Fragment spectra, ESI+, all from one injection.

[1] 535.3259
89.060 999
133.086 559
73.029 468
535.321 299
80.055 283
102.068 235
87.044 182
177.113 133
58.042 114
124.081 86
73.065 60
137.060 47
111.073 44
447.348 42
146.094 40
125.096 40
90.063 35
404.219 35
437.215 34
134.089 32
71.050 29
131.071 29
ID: Candidate ion formulas, none certain: C30H47O8+, score 0.57. If C30H47O8+: peaks explained: 447.348 C28H47O4+, 137.060 C8H9O2+, 87.044 C4H7O2+, 73.065 C4H9O+, 73.029 C3H5O2+. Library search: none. Elutes at 3.9 min.

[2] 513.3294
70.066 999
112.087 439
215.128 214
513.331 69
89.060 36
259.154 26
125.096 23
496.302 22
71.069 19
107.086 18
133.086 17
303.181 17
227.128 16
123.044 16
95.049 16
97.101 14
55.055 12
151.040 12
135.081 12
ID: Fragments with one fitting formula: 112.087 C5H10N3+, 70.066 C4H8N+. Candidate ion formulas, none certain: C25H45N4O7+, score 0.46. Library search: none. Elutes at 4.0 min.

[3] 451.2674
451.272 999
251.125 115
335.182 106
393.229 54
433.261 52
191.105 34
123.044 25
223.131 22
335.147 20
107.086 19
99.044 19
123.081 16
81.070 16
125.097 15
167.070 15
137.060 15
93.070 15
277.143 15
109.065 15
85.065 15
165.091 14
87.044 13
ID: Fragments with one fitting formula: 137.060 C8H9O2+, 123.081 C8H11O+, 109.065 C7H9O+, 107.086 C8H11+, 99.044 C5H7O2+, 93.070 C7H9+, 87.044 C4H7O2+, 85.065 C5H9O+, 81.070 C6H9+. No formula scored well. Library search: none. Elutes at 4.0 min.

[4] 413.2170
123.081 999 C8H11O+
151.076 751 C9H11O2+
81.070 712 C6H9+
95.086 706 C7H11+
413.218 686 C21H33O8+ (precursor)
125.096 670
97.101 610 C7H13+
189.112 365 C9H17O4+
83.086 233 C6H11+
227.128 215 C12H19O4+ (C9H14O4 lost)
107.086 205 C8H11+
141.091 192 C8H13O2+
367.180 186
55.055 148 C4H7+
79.055 143 C6H7+
123.044 141 C7H7O2+
93.070 140 C7H9+
135.081 121 C9H11O+
225.112 116 C12H17O4+ (C9H16O4 lost)
153.092 113 C9H13O2+
67.055 111 C5H7+
105.070 105 C8H9+
ID: Ion formula probably C21H33O8+. Another ion of the same compound would help confirm this. Elutes at 4.0 min.

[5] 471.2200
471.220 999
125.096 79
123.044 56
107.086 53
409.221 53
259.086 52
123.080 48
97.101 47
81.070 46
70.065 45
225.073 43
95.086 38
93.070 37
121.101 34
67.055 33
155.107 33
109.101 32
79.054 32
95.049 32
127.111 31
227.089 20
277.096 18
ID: Fragments with one fitting formula: 109.101 C8H13+, 107.086 C8H11+, 97.101 C7H13+, 95.086 C7H11+, 95.049 C6H7O+, 93.070 C7H9+, 81.070 C6H9+, 79.054 C6H7+, 70.065 C4H8N+, 67.055 C5H7+. No formula scored well. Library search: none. Elutes at 4.0 min.

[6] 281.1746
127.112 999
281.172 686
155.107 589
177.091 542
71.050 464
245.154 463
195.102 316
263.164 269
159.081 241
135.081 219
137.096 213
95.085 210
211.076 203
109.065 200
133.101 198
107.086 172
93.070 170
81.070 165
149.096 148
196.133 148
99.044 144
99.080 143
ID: Precursor loses H2O to 263.164, 2 H2O to 245.154. Candidate ion formulas, none certain: C16H25O4+, score 0.87; C10H26N4O3P+, score 0.13. If C16H25O4+: assigned ions: 263.164 C16H23O3+, 245.154 C16H21O2+, 195.102 C11H15O3+, 177.091 C11H13O2+, 155.107 C9H15O2+, 149.096 C10H13O+, 137.096 C9H13O+, 135.081 C9H11O+, 127.112 C8H15O+, 109.065 C7H9O+, 107.086 C8H11+, 99.080 C6H11O+, 99.044 C5H7O2+, 95.085 C7H11+, 93.070 C7H9+, 81.070 C6H9+, 71.050 C4H7O+. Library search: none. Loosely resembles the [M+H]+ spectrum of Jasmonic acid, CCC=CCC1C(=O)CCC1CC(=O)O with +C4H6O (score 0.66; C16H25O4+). Elutes at 4.0 min.

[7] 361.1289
329.102 999 C18H17O6+ (CH4O lost)
179.071 544 C10H11O3+ (C9H10O4 lost)
333.134 314 C18H21O6+ (CO lost)
207.066 242 C11H11O4+ (C8H10O3 lost)
330.108 202
147.044 152 C9H7O2+
175.039 126 C10H7O3+ (C9H14O4 lost)
167.071 122 C9H11O3+ (C10H10O4 lost)
361.127 114 C19H21O7+ (precursor)
269.081 105 C16H13O4+ (C3H8O3 lost)
119.049 97 C8H7O+
301.108 92 C17H17O5+ (C2H4O2 lost)
311.091 86 C18H15O5+ (CH6O2 lost)
241.086 82 C15H13O3+ (C4H8O4 lost)
154.063 81
213.091 69 C14H13O2+ (C5H8O5 lost)
297.076 60 C17H13O5+ (C2H8O2 lost)
273.113 58 C16H17O4+ (C3H4O3 lost)
125.096 58
95.086 58 C7H11+
107.049 57 C7H7O+
107.086 55 C8H11+
ID: Ion C19H21O7+, likely [M+H]+ of C19H20O7; structure open. Elutes at 4.0 min.

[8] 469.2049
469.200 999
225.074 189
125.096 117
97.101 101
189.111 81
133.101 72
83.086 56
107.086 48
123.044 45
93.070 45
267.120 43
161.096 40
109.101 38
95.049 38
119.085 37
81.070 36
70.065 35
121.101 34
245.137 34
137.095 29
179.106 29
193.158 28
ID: Fragments with one fitting formula: 123.044 C7H7O2+, 119.085 C9H11+, 109.101 C8H13+, 107.086 C8H11+, 97.101 C7H13+, 93.070 C7H9+, 83.086 C6H11+, 81.070 C6H9+, 70.065 C4H8N+. No formula scored well. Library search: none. Elutes at 4.0 min.

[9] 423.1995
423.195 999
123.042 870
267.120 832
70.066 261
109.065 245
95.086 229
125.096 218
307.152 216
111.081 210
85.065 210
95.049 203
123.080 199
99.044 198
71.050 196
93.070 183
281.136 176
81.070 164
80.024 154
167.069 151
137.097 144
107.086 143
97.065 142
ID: Fragments with one fitting formula: 137.097 C9H13O+, 111.081 C7H11O+, 109.065 C7H9O+, 107.086 C8H11+, 99.044 C5H7O2+, 97.065 C6H9O+, 95.086 C7H11+, 95.049 C6H7O+, 93.070 C7H9+, 85.065 C5H9O+, 81.070 C6H9+, 80.024 C3H2N3+, 71.050 C4H7O+, 70.066 C4H8N+. No formula scored well. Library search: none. Elutes at 4.0 min.

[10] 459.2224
125.096 999
151.076 938 C9H11O2+
123.081 814 C8H11O+
179.070 770 C10H11O3+
97.101 636 C7H13+
189.112 462 C9H17O4+
89.060 428 C4H9O2+
107.086 407 C8H11+
154.123 405
109.101 327 C8H13+
93.070 327 C7H9+
81.070 309 C6H9+
123.044 308 C7H7O2+
459.226 297 C22H35O10+ (precursor)
95.086 295 C7H11+
227.128 287 C12H19O4+
245.139 279 C12H21O5+
109.065 267 C7H9O+
289.106 246
149.096 237 C10H13O+
83.086 227 C6H11+
119.086 227 C9H11+
ID: Ion C22H35O10+, likely [M+H]+ of C22H34O10; structure open. Elutes at 4.0 min.

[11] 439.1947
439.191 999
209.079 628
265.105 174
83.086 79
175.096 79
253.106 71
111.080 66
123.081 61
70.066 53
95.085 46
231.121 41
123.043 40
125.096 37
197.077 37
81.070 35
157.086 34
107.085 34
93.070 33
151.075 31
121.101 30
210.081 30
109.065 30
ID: Fragments with one fitting formula: 123.081 C8H11O+, 111.080 C7H11O+, 107.085 C8H11+, 95.085 C7H11+, 93.070 C7H9+, 83.086 C6H11+, 81.070 C6H9+, 70.066 C4H8N+. No formula scored well. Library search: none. Elutes at 4.0 min.

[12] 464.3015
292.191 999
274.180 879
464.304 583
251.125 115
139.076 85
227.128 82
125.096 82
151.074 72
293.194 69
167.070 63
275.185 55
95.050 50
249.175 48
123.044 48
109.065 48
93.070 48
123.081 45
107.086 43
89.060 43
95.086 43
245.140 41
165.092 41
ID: Candidate ion formulas, none certain: C26H42NO6+, score 0.75. If C26H42NO6+: main product ions: 292.191 C17H26NO3+, 274.180 C17H24NO2+, 227.128 C12H19O4+, 167.070 C9H11O3+, 165.092 C10H13O2+, 139.076 C8H11O2+, 123.081 C8H11O+, 123.044 C7H7O2+, 109.065 C7H9O+, 107.086 C8H11+, 95.086 C7H11+, 95.050 C6H7O+, 93.070 C7H9+. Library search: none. Elutes at 4.0 min.

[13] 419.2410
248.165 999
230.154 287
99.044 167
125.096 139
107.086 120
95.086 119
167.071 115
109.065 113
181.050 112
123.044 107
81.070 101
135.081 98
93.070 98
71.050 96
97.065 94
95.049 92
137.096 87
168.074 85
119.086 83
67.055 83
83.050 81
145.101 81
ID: Fragments with one fitting formula: 145.101 C11H13+, 137.096 C9H13O+, 135.081 C9H11O+, 119.086 C9H11+, 109.065 C7H9O+, 107.086 C8H11+, 99.044 C5H7O2+, 97.065 C6H9O+, 95.086 C7H11+, 95.049 C6H7O+, 93.070 C7H9+, 83.050 C5H7O+, 81.070 C6H9+, 71.050 C4H7O+, 67.055 C5H7+. No formula scored well. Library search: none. Elutes at 4.0 min.

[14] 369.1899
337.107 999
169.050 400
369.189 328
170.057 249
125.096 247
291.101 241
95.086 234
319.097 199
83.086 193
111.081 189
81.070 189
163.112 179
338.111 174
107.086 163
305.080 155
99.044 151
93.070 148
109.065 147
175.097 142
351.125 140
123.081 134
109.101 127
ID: Fragments with one fitting formula: 163.112 C11H15O+, 123.081 C8H11O+, 111.081 C7H11O+, 109.101 C8H13+, 109.065 C7H9O+, 107.086 C8H11+, 99.044 C5H7O2+, 95.086 C7H11+, 93.070 C7H9+, 83.086 C6H11+, 81.070 C6H9+. No formula scored well. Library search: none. Elutes at 4.1 min.

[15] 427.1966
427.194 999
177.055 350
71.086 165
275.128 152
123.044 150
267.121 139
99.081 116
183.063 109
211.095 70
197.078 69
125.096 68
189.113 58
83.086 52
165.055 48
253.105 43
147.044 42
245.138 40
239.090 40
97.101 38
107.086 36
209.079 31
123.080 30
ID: Fragments with one fitting formula: 123.044 C7H7O2+, 107.086 C8H11+, 99.081 C6H11O+, 97.101 C7H13+, 83.086 C6H11+, 71.086 C5H11+. No formula scored well. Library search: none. Elutes at 4.1 min.

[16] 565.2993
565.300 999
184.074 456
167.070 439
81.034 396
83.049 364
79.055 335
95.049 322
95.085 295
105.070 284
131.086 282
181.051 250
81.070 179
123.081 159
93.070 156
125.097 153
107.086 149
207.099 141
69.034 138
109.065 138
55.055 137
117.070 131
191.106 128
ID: Fragments with one fitting formula: 131.086 C10H11+, 123.081 C8H11O+, 117.070 C9H9+, 109.065 C7H9O+, 107.086 C8H11+, 105.070 C8H9+, 95.085 C7H11+, 95.049 C6H7O+, 93.070 C7H9+, 83.049 C5H7O+, 81.070 C6H9+, 81.034 C5H5O+, 79.055 C6H7+, 69.034 C4H5O+, 55.055 C4H7+. No formula scored well. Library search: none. Elutes at 4.1 min.

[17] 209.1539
149.060 999
121.065 769 C8H9O+ (C5H12O lost)
125.060 600 C7H9O2+ (C6H12 lost)
177.055 476
151.112 467 C10H15O+ (C3H6O lost)
123.081 443 C8H11O+ (C5H10O lost)
93.070 428 C7H9+ (C6H12O2 lost)
106.042 420 C7H6O+•
121.101 390
107.086 369 C8H11+ (C5H10O2 lost)
149.096 358 C10H13O+ (C3H8O lost)
93.034 336 C6H5O+ (C7H16O lost)
83.049 332 C5H7O+ (C8H14O lost)
209.153 331 C13H21O2+ (precursor)
95.086 322 C7H11+ (C6H10O2 lost)
163.112 317 C11H15O+ (C2H6O lost)
69.034 290 C4H5O+ (C9H16O lost)
91.054 261 C7H7+ (C6H14O2 lost)
97.065 260 C6H9O+ (C7H12O lost)
71.050 248 C4H7O+ (C9H14O lost)
133.101 246
71.086 245 C5H11+ (C8H10O2 lost)
ID: Composition C13H21O2+; not identified further. Elutes at 4.1 min.

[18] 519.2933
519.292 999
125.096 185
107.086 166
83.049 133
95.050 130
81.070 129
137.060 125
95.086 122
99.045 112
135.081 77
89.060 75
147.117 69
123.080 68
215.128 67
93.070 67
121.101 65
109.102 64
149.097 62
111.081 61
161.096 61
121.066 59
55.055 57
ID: Fragments with one fitting formula: 149.097 C10H13O+, 147.117 C11H15+, 135.081 C9H11O+, 121.066 C8H9O+, 111.081 C7H11O+, 109.102 C8H13+, 107.086 C8H11+, 99.045 C5H7O2+, 95.086 C7H11+, 95.050 C6H7O+, 93.070 C7H9+, 89.060 C4H9O2+, 83.049 C5H7O+, 81.070 C6H9+, 55.055 C4H7+. No formula scored well. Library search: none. Elutes at 4.1 min.

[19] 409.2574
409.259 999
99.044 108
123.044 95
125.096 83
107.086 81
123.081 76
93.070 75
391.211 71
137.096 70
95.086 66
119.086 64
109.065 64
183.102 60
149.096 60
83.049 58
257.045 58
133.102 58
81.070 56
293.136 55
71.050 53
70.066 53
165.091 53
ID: Fragments with one fitting formula: 149.096 C10H13O+, 123.081 C8H11O+, 123.044 C7H7O2+, 119.086 C9H11+, 109.065 C7H9O+, 107.086 C8H11+, 99.044 C5H7O2+, 95.086 C7H11+, 93.070 C7H9+, 83.049 C5H7O+, 81.070 C6H9+, 71.050 C4H7O+, 70.066 C4H8N+. No formula scored well. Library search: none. Elutes at 4.1 min.

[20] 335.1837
335.183 999 C17H28NaO5+ (precursor)
277.178 796 C15H26NaO3+ (C2H2O2 lost)
125.096 136
278.181 58
123.081 55 C8H11O+
317.211 53
107.086 50 C8H11+
95.086 42 C7H11+
109.065 41 C7H9O+
93.070 37 C7H9+
99.044 37 C5H7O2+
317.174 35 C17H26NaO4+ (H2O lost)
119.086 34 C9H11+
81.070 32 C6H9+
69.034 32 C4H5O+
121.101 31
149.096 31
135.081 30
151.112 29
151.075 29
105.070 29
109.101 27
ID: Ion formula probably C17H28NaO5+. Another ion of the same compound would help confirm this. Elutes at 4.1 min.

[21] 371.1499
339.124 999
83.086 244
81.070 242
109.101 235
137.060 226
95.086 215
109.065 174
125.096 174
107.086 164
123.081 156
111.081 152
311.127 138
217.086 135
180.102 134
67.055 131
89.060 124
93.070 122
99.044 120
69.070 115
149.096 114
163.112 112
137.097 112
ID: Precursor loses CH4O to 339.124. Candidate ion formulas, none certain: C21H23O6+, score 0.62; C22H19N4O2+, score 0.22. If C21H23O6+: assigned ions: 339.124 C20H19O5+, 311.127 C19H19O4+, 217.086 C13H13O3+, 163.112 C11H15O+, 149.096 C10H13O+, 137.097 C9H13O+, 137.060 C8H9O2+, 123.081 C8H11O+, 111.081 C7H11O+, 109.101 C8H13+, 109.065 C7H9O+, 107.086 C8H11+, 99.044 C5H7O2+, 95.086 C7H11+, 93.070 C7H9+, 83.086 C6H11+, 81.070 C6H9+, 69.070 C5H9+, 67.055 C5H7+. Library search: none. Elutes at 4.1 min.

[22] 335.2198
335.220 999 C18H32NaO4+ (precursor)
277.178 844 C15H26NaO3+ (C3H6O lost)
125.096 130
317.211 66
278.181 63
123.081 57 C8H11O+
95.086 52 C7H11+
107.086 49 C8H11+
109.065 42 C7H9O+
119.086 41 C9H11+
93.070 41 C7H9+
135.081 40 C9H11O+
99.044 40 C5H7O2+
81.070 36 C6H9+
85.065 34 C5H9O+
149.097 33
317.174 32
69.034 32
147.117 30
151.076 30
189.128 29
133.101 29
ID: Ion C18H32NaO4+, likely [M+Na]+ of C18H32O4; structure open. This scan alone may not settle the call. Elutes at 4.1 min.

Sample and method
MS platform: Q Exactive
This injection: run type: blank; method: C18 RP-UHPLC Q Exactive positive
Data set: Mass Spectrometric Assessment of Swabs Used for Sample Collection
